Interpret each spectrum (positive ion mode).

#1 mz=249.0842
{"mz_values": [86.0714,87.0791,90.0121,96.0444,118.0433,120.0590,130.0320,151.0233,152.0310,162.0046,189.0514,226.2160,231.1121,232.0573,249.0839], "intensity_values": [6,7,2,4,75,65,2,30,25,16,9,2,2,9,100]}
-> Mass differences fit NH3 to 232.0573. Candidate ion formulas, none certain: C8H17N4OS2+ (score 0.52, explains 94%). The first would be C8H16N4OS2 as [M+H]+. If C8H17N4OS2+: assigned ions: 232.0573 C8H14N3OS2+, 189.0514 C7H13N2S2+, 162.0046 C5H8NOS2+, 152.0310 C3H10N3S2+, 120.0590 C3H10N3S+, 118.0433 C3H8N3S+, 96.0444 C5H6NO+, 86.0714 C3H8N3+. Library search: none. It comes off at 87 s.

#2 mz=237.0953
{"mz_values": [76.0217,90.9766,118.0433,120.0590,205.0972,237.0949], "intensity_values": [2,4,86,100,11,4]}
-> Likely guanidinoethyl disulfide, NC(N)=NCCSSCCN=C(N)N or a close isomer (C6H16N6S2, [M+H]+). Confidence 0.71. It comes off at 91 s.
Assigned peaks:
118.0433 C3H8N3S+ loss of C3H9N3S
120.0590 C3H10N3S+ loss of C3H7N3S
237.0949 precursor
Chance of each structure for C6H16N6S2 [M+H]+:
guanidinoethyl disulfide, NC(N)=NCCSSCCN=C(N)N: 0.26
not listed: 0.74

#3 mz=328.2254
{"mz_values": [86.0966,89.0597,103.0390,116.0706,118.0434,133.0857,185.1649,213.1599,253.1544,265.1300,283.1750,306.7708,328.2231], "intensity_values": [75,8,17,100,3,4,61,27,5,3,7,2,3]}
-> [M+H]+ of C16H29N3O4; a weak lead is Ile-Val-Pro, CCC(C)C(N)C(=O)NC(C(=O)N1CCCC1C(=O)O)C(C)C or something close to it. Likely class: Carboxylic acids and derivatives. Confidence 0.52. It comes off at 112 s.
Assigned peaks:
86.0966 C5H12N+
103.0390 C4H7O3+
116.0706 C5H10NO2+
185.1649 C10H21N2O+ loss of C6H9NO3
213.1599 C11H21N2O2+ loss of C5H9NO2
253.1544 C13H21N2O3+ loss of C3H9NO
328.2231 precursor
Chance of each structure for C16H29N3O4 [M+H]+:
Val-Leu-Pro, CC(C)CC(NC(=O)C(N)C(C)C)C(=O)N1CCCC1C(=O)O: 0.29
Val-Ile-Pro, CCC(C)C(NC(=O)C(N)C(C)C)C(=O)N1CCCC1C(=O)O: 0.14
Ile-Val-Pro, CCC(C)C(N)C(=O)NC(C(=O)N1CCCC1C(=O)O)C(C)C: 0.06
Leu-Val-Pro, CC(C)CC(N)C(=O)NC(C(=O)N1CCCC1C(=O)O)C(C)C: 0.05
not listed: 0.46

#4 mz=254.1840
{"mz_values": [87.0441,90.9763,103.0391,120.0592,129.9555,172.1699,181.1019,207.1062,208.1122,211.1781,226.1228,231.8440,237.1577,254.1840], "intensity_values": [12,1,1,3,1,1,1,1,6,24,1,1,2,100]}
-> Likely formula C11H25N3O2 ([M+Na]+, ion C11H25N3NaO2+). This ion alone may not settle the call. Confidence 0.72. It comes off at 121 s.
Assigned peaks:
87.0441 C4H7O2+ loss of C7H18N3Na
211.1781 C10H24N2NaO+ loss of HNCO
237.1577 C11H22N2NaO2+ loss of NH3
254.1840 precursor

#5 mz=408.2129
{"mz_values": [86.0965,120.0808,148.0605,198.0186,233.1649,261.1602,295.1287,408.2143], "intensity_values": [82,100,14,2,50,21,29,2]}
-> Likely formula C20H29N3O6 ([M+H]+, ion C20H30N3O6+). Confidence 1.00. It comes off at 132 s.
Assigned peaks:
86.0965 C5H12N+
120.0808 C8H10N+
148.0605 C5H10NO4+
233.1649 C14H21N2O+ loss of C6H9NO5
261.1602 C15H21N2O2+ loss of C5H9NO4
295.1287 C14H19N2O5+ loss of C6H11NO
408.2143 precursor
Chance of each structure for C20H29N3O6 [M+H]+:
Leu-Phe-Glu, CC(C)CC(N)C(=O)NC(Cc1ccccc1)C(=O)NC(CCC(=O)O)C(=O)O: 0.28
Ile-Phe-Glu, CCC(C)C(N)C(=O)NC(Cc1ccccc1)C(=O)NC(CCC(=O)O)C(=O)O: 0.17
not listed: 0.55

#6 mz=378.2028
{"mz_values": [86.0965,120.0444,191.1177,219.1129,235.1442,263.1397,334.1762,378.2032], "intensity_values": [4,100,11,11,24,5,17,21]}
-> Candidate ion formulas, none certain: C19H28N3O5+ (score 0.64, explains 97%). The first would be C19H27N3O5 as [M+H]+. If C19H28N3O5+: assigned ions: 334.1762 C17H24N3O4+, 263.1397 C14H19N2O3+, 235.1442 C13H19N2O2+, 219.1129 C12H15N2O2+, 191.1177 C11H15N2O+, 120.0444 C7H6NO+, 86.0965 C5H12N+. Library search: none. It comes off at 132 s.

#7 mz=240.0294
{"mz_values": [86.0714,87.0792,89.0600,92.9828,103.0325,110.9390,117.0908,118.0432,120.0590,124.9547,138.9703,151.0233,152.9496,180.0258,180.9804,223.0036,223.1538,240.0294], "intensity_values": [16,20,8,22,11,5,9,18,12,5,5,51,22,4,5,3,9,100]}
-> Small ions: 89.0600 C4H9O2+. Candidate ion formulas, none certain: C5H10N3O6S+ (score 0.17, explains 79%). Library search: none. It comes off at 133 s.

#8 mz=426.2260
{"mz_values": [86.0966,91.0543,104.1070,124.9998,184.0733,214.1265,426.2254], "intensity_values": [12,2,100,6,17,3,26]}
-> A weak lead: LPC 10:1;O, C18H36NO8P, [M+H]+. Confidence 0.56. It comes off at 134 s.
Assigned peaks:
86.0966 C5H12N+
104.1070 C5H14NO+
124.9998 C2H6O4P+
184.0733 C5H15NO4P+
426.2254 precursor

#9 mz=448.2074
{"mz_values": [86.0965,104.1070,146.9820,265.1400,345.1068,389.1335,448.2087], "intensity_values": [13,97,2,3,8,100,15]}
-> [M+Na]+ of C18H36NO8P; a weak lead is CCCCCC(=O)OCC(COP(=O)([O-])OCC[N+](C)(C)C)OC(=O)CCC or something close to it. Likely class: Glycerophospholipids. Confidence 0.50. It comes off at 134 s.
Assigned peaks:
86.0965 C5H12N+
104.1070 C5H14NO+
345.1068 C13H23NaO7P+ loss of C5H13NO
389.1335 C15H27NaO8P+ loss of C3H9N
448.2087 precursor

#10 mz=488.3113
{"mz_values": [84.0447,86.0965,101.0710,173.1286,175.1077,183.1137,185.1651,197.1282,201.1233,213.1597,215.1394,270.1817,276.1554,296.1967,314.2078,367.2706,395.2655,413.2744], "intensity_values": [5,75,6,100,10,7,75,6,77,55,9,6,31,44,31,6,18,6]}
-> Small ions: 101.0710 C4H9N2O+, 86.0965 C5H12N+. Candidate ion formulas, none certain: C27H42N3O5+ (score 0.15, explains 97%). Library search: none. It comes off at 135 s.

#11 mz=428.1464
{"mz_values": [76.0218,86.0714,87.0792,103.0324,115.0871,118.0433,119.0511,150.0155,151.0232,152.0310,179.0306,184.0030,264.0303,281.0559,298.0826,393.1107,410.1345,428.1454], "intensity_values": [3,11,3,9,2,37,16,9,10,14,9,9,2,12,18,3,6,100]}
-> Mass differences fit H2O to 410.1345. Small ions: 115.0871 C5H11N2O+. Formula: undetermined. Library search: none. It comes off at 137 s.

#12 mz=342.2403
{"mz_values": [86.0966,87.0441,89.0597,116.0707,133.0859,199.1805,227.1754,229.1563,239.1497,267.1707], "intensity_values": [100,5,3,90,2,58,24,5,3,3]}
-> [M+H]+ of C17H31N3O4; a weak lead is Ile-Ile-Pro, CCC(C)C(N)C(=O)NC(C(=O)N1CCCC1C(=O)O)C(C)CC or something close to it. Likely class: Carboxylic acids and derivatives. Confidence 0.52. It comes off at 140 s.
Assigned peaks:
86.0966 C5H12N+
87.0441 C4H7O2+
116.0707 C5H10NO2+
199.1805 C11H23N2O+ loss of C6H9NO3
227.1754 C12H23N2O2+ loss of C5H9NO2
Chance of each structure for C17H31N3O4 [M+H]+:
Ile-Ile-Pro, CCC(C)C(N)C(=O)NC(C(=O)N1CCCC1C(=O)O)C(C)CC: 0.25
Ile-Leu-Pro, CCC(C)C(N)C(=O)NC(CC(C)C)C(=O)N1CCCC1C(=O)O: 0.08
Leu-Ile-Pro, CCC(C)C(NC(=O)C(N)CC(C)C)C(=O)N1CCCC1C(=O)O: 0.05
Leu-Leu-Pro, CC(C)CC(N)C(=O)NC(CC(C)C)C(=O)N1CCCC1C(=O)O: 0.05
not listed: 0.57

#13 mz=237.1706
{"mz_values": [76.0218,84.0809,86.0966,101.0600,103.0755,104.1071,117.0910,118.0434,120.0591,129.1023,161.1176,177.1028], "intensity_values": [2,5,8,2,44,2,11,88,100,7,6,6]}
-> Tentative composition C11H25O5+. The call may need more than this one scan. Much of the strong signal is not assigned to this ion. It comes off at 142 s.

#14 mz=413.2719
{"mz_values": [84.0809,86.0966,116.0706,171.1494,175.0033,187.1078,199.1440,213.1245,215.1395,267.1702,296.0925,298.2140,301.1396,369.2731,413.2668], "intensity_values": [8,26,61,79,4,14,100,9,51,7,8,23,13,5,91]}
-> Small ions: 116.0706 C5H10NO2+, 86.0966 C5H12N+, 84.0809 C5H10N+. Formula: undetermined. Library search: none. It comes off at 142 s.

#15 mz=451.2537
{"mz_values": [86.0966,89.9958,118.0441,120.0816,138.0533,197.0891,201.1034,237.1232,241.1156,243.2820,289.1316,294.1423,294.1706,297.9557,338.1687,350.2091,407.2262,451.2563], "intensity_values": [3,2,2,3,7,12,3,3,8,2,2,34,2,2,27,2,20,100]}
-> Small ions: 120.0816 C8H10N+, 86.0966 C5H12N+. Formula: undetermined. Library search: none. It comes off at 143 s.

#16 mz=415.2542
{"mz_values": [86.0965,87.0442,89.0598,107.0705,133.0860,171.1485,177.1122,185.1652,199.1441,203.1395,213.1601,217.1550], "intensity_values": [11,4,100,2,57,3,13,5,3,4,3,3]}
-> Small ions: 89.0598 C4H9O2+, 86.0965 C5H12N+. Formula: undetermined. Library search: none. It comes off at 144 s.

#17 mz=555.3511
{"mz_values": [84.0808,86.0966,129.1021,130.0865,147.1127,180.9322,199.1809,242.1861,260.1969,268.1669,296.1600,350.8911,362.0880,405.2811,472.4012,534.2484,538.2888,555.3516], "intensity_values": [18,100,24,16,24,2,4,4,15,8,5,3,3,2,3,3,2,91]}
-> Tentative composition C26H47N6O7+. Confidence 0.51. It comes off at 145 s.
Assigned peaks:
84.0808 C5H10N+
86.0966 C5H12N+
129.1021 C6H13N2O+
130.0865 C6H12NO2+
147.1127 C6H15N2O2+
260.1969 C12H26N3O3+
296.1600 C14H22N3O4+
555.3516 precursor

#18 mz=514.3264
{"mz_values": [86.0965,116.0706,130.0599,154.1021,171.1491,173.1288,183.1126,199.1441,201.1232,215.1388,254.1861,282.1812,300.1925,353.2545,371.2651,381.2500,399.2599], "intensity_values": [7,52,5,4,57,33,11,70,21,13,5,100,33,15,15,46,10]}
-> Small ions: 116.0706 C5H10NO2+, 86.0965 C5H12N+. Formula: undetermined. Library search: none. It comes off at 146 s.

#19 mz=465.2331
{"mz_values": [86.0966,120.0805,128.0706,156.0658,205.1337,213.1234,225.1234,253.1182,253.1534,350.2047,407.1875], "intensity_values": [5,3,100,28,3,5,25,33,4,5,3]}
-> Small ions: 156.0658 C7H10NO3+, 86.0966 C5H12N+. Formula: undetermined. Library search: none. It comes off at 146 s.

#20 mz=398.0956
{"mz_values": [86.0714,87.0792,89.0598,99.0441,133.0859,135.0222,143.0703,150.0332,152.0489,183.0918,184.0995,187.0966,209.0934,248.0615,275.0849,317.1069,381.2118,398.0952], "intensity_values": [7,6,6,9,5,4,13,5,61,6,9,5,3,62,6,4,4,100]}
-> Small ions: 89.0598 C4H9O2+. Candidate ion formulas, none certain: C12H21N3O10P+ (score 0.10, explains 96%). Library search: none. It comes off at 149 s.

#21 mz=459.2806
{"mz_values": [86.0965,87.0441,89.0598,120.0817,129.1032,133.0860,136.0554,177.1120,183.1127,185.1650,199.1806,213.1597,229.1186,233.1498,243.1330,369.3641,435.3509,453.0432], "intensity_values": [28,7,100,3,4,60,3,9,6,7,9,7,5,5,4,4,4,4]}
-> Small ions: 89.0598 C4H9O2+, 87.0441 C4H7O2+, 86.0965 C5H12N+. Formula: undetermined. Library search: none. It comes off at 150 s.

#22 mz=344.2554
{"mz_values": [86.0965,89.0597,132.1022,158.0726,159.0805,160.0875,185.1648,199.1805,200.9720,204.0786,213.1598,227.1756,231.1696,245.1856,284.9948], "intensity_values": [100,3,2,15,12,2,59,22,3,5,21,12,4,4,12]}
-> [M+H]+ of C17H33N3O4; a weak lead is Val-Leu-Ile, CCC(C)C(NC(=O)C(CC(C)C)NC(=O)C(N)C(C)C)C(=O)O or something close to it. Confidence 0.51. It comes off at 152 s.
Assigned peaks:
86.0965 C5H12N+
158.0726 C11H10O+•
159.0805 C11H11O+ loss of C6H23N3O3
185.1648 C10H21N2O+ loss of C7H13NO3
199.1805 C11H23N2O+ loss of C6H11NO3
213.1598 C11H21N2O2+ loss of C6H13NO2
227.1756 C12H23N2O2+ loss of C5H11NO2
231.1696 C11H23N2O3+ loss of C6H11NO
245.1856 C12H25N2O3+ loss of C5H9NO

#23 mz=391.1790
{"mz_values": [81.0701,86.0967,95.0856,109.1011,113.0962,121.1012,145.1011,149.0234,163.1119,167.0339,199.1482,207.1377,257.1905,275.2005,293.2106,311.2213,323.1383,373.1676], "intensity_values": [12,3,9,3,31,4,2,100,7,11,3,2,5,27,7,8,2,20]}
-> Tentative composition C21H28ClN2O3+. Confidence 0.57. It comes off at 152 s.
Assigned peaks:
81.0701 C6H9+
95.0856 C7H11+
113.0962 C7H13O+
149.0234 C8H5O3+
163.1119 C11H15O+
257.1905 C18H25O+ loss of C3H3ClN2O2
275.2005 C18H27O2+ loss of C3HClN2O
373.1676 C21H26ClN2O2+ loss of H2O

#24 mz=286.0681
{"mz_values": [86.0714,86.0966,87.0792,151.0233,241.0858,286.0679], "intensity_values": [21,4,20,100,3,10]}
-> Candidate ion formulas, none certain: C11H16N3O2S2+ (score 0.56, explains 88%); C10H12N3O7+ (score 0.09, explains 79%). The first would be C11H15N3O2S2 as [M+H]+. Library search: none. It comes off at 156 s.

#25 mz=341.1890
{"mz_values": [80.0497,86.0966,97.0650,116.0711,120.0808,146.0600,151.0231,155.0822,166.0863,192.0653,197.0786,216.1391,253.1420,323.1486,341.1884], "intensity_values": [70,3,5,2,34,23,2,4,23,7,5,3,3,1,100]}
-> Candidate ion formulas, none certain: C17H29N2O3S+ (score 0.54, explains 79%). The first would be C17H28N2O3S as [M+H]+. If C17H29N2O3S+: fragment formulas: 216.1391 C14H18NO+, 192.0653 C10H10NO3+, 166.0863 C9H12NO2+, 155.0822 C7H11N2O2+, 146.0600 C9H8NO+, 120.0808 C8H10N+, 97.0650 C6H9O+, 86.0966 C5H12N+, 80.0497 C5H6N+. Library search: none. It comes off at 157 s.

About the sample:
Organism: Tunicata
Acquired on: Q Exactive
Study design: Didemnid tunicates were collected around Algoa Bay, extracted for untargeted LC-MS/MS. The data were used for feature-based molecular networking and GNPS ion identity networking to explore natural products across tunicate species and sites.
Preparation in this study: Frozen tunicate tissue extracted with dichloromethane-methanol (2:1); reverse phase C18 LC, ESI positive, Q Exactive.
This injection: extract: dichloromethane-methanol (2:1); material: tunicate tissue; strain: Didemnum sp - Black and cream patch; method: C18 reverse phase, ESI positive, Q Exactive
Title: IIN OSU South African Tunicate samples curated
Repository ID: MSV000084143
